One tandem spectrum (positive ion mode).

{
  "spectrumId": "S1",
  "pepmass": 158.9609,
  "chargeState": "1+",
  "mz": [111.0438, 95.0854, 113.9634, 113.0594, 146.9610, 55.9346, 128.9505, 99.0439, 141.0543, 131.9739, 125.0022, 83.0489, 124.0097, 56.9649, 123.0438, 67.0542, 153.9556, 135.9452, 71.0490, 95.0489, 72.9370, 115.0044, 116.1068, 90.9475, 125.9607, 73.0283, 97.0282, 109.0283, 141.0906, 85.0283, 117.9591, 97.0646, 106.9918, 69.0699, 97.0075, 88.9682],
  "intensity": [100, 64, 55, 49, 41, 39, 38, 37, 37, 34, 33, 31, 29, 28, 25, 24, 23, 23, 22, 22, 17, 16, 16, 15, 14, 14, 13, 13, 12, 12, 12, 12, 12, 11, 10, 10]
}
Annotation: Likely iron adduct ion: FeC3H5NO3+. A better scan would help confirm this. Confidence 0.95. RT 1.8 min.

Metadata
Source: Alternaria
MS platform: Q Exactive
Study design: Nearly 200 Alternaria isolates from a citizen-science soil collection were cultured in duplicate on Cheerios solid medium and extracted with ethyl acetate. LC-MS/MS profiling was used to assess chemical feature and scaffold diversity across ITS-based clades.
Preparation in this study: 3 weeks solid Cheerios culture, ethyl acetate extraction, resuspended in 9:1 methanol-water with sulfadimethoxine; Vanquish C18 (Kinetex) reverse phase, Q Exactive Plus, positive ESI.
Material: fungal culture extract
Method: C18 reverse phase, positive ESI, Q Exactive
Extract: ethyl acetate
Time: 3 weeks
Study: Chemical and Genetic Fungal Diversity
Repository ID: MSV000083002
